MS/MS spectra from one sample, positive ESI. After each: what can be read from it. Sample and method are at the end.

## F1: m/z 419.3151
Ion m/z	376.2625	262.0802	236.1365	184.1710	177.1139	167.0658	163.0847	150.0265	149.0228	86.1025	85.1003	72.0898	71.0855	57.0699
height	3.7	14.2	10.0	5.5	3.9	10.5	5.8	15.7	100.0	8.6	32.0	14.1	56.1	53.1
assignment	-	-	-	-	-	-	-	-	C8H5O3+	-	C6H13+	-	C5H11+	C4H9+
Call: Ion C26H43O4+, likely [M+H]+ of C26H42O4; structure open. Class: Benzene and substituted derivatives. This scan alone may not settle the call. RT 1493 s.
Chance of each structure for C26H42O4 [M+H]+: Diisononyl phthalate, CC(C)CCCCCCOC(=O)c1ccccc1C(=O)OCCCCCCC(C)C: 0.17 | Octyl decyl phthalate, CCCCCCCCCCOC(=O)c1ccccc1C(=O)OCCCCCCCC: 0.06 | bis(3-ethylheptan-2-yl) benzene-1,2-dicarboxylate, CCCCC(CC)C(C)OC(=O)c1ccccc1C(=O)OC(C)C(CC)CCCC: 0.04 | CC(C)CCCCCCCOC(=O)c1ccccc1C(=O)OCCCCCC(C)C: 0.03 | Dinonyl phthalate, CCCCCCCCCOC(=O)c1ccccc1C(=O)OCCCCCCCCC: 0.03 | other: 0.67

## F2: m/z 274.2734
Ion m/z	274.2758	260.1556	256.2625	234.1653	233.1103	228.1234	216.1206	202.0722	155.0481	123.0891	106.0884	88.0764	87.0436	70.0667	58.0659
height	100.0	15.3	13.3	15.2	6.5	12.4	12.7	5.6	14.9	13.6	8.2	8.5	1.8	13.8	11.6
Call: Mass differences fit H2O to 256.2625. RT 1493 s.

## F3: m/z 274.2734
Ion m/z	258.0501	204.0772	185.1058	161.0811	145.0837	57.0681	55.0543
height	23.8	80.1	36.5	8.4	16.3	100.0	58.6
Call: Ion formula C16H36NO2+; adduct and structure open. This scan alone may not settle the call. Much of the strong signal is not assigned to this ion. RT 1493 s.

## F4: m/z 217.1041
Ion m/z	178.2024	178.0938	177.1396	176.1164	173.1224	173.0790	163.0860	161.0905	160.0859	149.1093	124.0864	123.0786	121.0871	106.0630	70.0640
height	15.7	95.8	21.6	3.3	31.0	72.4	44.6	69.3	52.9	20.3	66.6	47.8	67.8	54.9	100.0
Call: By mass alone: 163.0860 C9H11N2O+, 124.0864 C6H10N3+. RT 1495 s.

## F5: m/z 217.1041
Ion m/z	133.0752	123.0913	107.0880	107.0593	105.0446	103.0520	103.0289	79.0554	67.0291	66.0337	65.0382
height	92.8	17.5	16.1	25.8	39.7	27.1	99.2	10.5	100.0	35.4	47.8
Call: By mass alone: 123.0913 C7H11N2+, 105.0446 C6H5N2+, 67.0291 C3H3N2+, 66.0337 C4H4N+, 65.0382 C5H5+. RT 1495 s.

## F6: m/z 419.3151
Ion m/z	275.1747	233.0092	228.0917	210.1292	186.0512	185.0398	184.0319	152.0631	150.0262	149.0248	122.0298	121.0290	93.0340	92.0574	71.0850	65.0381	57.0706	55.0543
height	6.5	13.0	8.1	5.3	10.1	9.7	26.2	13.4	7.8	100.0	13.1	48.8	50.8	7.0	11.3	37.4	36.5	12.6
assignment	-	-	-	-	-	-	-	-	-	-	-	C7H5O2+	C6H5O+	-	C5H11+	C5H5+	C4H9+	C4H7+
Call: Ion formula C26H43O4+; adduct and structure open. Class: Benzene and substituted derivatives. This scan alone may not settle the call. RT 1496 s.

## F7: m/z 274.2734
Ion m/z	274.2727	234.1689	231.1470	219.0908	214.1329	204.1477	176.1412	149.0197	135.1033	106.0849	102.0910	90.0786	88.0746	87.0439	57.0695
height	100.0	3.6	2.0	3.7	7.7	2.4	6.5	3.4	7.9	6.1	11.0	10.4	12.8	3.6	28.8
assignment	C16H36NO2+ precursor	-	-	-	-	-	-	-	-	-	C5H12NO+	-	C4H10NO+	C4H7O2+	C4H9+
Call: Ion C16H36NO2+, likely [M+H]+ of C16H35NO2; structure open. RT 1496 s.
Chance of each structure: Lauryldiethanolamine, CCCCCCCCCCCCN(CCO)CCO as [M+H]+: 0.30 | Palmitic acid, CCCCCCCCCCCCCCCC(=O)O as [M+NH4]+: 0.18 | Methyl pentadecanoate, CCCCCCCCCCCCCCC(=O)OC as [M+NH4]+: 0.04 | other: 0.48

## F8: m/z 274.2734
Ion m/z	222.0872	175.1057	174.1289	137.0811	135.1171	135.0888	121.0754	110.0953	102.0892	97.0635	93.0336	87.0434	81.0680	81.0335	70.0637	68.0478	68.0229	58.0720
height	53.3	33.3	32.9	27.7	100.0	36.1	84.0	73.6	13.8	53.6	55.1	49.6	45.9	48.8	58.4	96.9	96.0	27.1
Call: Best ion formula, uncertain: C16H36NO2+. Much of the strong signal is not assigned to this ion. RT 1497 s.

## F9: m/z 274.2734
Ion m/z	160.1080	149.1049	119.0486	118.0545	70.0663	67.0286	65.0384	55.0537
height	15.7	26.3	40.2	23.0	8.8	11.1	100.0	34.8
assignment	-	-	-	-	-	-	C5H5+	C4H7+
Call: Ion formula C16H36NO2+; adduct and structure open. This scan alone may not settle the call. RT 1497 s.

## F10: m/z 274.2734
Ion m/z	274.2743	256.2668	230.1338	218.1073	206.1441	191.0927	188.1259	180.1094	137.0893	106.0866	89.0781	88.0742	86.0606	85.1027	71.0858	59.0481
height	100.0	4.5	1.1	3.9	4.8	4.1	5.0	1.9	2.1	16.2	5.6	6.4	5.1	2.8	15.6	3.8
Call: Ion C16H36NO2+, likely [M+H]+ of C16H35NO2; structure open. RT 1498 s.

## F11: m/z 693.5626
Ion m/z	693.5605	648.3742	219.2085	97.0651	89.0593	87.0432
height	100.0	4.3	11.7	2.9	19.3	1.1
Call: By mass alone: 97.0651 C6H9O+, 89.0593 C4H9O2+. Ranked ion formulas (unconfirmed): C40H78NaO7+ (score 0.10, explains 75%). RT 1501 s.

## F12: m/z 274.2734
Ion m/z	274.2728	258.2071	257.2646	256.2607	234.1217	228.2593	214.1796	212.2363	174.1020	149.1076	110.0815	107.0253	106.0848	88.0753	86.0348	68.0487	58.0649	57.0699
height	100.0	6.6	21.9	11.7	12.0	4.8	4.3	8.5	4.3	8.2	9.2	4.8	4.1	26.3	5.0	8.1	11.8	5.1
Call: Ion formula C16H36NO2+; adduct and structure open. RT 1501 s.

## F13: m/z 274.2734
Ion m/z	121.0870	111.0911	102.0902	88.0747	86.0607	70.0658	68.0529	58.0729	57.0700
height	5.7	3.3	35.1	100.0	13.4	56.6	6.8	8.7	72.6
assignment	-	-	-	C4H10NO+	C4H8NO+	C4H8N+	-	-	C4H9+
Call: Tentatively Lauryldiethanolamine, CCCCCCCCCCCCN(CCO)CCO or a related isomer (C16H35NO2, [M+H]+). This scan alone may not settle the call. RT 1502 s.
Chance of each structure: Lauryldiethanolamine, CCCCCCCCCCCCN(CCO)CCO as [M+H]+: 0.39 | Palmitic acid, CCCCCCCCCCCCCCCC(=O)O as [M+NH4]+: 0.30 | other: 0.31

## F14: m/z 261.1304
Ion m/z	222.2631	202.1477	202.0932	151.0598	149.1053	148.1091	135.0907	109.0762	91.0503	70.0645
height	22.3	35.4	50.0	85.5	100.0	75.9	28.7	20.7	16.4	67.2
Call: By mass alone: 151.0598 C5H11O5+. RT 1502 s.

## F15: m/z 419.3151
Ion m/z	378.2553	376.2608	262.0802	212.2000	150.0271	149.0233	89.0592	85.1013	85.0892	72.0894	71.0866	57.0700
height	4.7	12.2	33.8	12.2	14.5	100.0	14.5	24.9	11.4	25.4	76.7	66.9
assignment	-	C23H36O4+•	-	-	-	C8H5O3+	-	C6H13+	-	-	-	C4H9+
Call: Ion C26H43O4+, likely [M+H]+ of C26H42O4; structure open. Class: Benzene and substituted derivatives. This scan alone may not settle the call. RT 1502 s.
Chance of each structure for C26H42O4 [M+H]+: Diisononyl phthalate, CC(C)CCCCCCOC(=O)c1ccccc1C(=O)OCCCCCCC(C)C: 0.10 | Octyl decyl phthalate, CCCCCCCCCCOC(=O)c1ccccc1C(=O)OCCCCCCCC: 0.04 | CC(C)CCCCCCCCOC(=O)c1ccccc1C(=O)OCCCCC(C)C: 0.03 | other: 0.83

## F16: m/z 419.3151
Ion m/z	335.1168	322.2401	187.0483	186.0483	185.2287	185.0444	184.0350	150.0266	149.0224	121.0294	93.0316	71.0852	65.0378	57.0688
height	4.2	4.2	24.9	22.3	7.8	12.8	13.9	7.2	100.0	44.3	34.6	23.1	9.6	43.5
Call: Ion formula C26H43O4+; adduct and structure open. This scan alone may not settle the call. RT 1502 s.

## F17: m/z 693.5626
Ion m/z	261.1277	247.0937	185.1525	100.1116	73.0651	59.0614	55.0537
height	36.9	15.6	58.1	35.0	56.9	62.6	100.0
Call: By mass alone: 100.1116 C6H14N+, 73.0651 C4H9O+, 55.0537 C4H7+. RT 1503 s.

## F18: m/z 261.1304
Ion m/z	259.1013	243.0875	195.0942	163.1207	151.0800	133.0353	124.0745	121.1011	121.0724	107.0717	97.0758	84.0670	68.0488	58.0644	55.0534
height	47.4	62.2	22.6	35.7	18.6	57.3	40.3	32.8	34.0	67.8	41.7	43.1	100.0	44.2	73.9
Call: By mass alone: 121.1011 C9H13+, 97.0758 C5H9N2+. RT 1504 s.

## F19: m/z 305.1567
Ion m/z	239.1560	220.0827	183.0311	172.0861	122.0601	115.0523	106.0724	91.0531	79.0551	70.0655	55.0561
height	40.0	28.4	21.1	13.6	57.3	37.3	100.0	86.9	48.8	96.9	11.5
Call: By mass alone: 122.0601 C7H8NO+, 70.0655 C4H8N+. RT 1504 s.

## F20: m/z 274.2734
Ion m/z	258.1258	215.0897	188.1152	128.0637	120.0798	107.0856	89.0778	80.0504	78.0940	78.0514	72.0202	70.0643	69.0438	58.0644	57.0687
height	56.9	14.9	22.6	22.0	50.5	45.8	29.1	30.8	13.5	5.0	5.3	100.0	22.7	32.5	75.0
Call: Ion C16H36NO2+, likely [M+H]+ of C16H35NO2; structure open. RT 1505 s.

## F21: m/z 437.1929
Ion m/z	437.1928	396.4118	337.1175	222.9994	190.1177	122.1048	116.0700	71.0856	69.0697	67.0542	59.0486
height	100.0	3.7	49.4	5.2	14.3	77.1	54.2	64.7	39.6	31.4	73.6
assignment	C24H30NaO6+ precursor	-	-	-	-	-	-	C5H11+	C5H9+	C5H7+	C3H7O+
Call: Best ion formula, uncertain: C24H30NaO6+. This scan alone may not settle the call. RT 1506 s.

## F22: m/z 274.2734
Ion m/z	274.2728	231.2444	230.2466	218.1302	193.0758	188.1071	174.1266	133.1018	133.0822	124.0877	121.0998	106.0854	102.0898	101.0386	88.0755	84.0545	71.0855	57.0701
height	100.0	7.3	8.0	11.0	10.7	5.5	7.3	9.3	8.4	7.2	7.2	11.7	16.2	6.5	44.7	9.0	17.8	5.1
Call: Tentatively Lauryldiethanolamine, CCCCCCCCCCCCN(CCO)CCO or a related isomer (C16H35NO2, [M+H]+). RT 1506 s.

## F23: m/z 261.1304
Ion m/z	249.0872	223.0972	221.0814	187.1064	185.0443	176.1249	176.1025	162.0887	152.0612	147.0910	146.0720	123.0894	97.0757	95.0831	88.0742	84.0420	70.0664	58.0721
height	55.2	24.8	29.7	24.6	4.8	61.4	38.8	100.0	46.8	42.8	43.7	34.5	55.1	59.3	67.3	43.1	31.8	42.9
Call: By mass alone: 147.0910 C9H11N2+, 97.0757 C5H9N2+. RT 1507 s.

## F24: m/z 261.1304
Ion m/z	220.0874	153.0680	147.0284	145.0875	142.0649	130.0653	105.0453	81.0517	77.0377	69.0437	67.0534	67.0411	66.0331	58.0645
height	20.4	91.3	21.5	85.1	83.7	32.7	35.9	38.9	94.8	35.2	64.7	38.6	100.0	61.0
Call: Not annotated. RT 1507 s.

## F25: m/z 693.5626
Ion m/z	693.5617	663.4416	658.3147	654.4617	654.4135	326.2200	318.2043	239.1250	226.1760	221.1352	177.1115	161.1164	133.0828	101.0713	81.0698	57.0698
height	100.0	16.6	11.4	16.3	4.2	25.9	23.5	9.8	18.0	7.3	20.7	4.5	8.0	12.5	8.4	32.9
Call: By mass alone: 101.0713 C4H9N2O+, 81.0698 C6H9+, 57.0698 C4H9+. RT 1507 s.

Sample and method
Source: Tolypocladium inflatum
MS platform: 6545 Q-TOF LC/MS
Preparation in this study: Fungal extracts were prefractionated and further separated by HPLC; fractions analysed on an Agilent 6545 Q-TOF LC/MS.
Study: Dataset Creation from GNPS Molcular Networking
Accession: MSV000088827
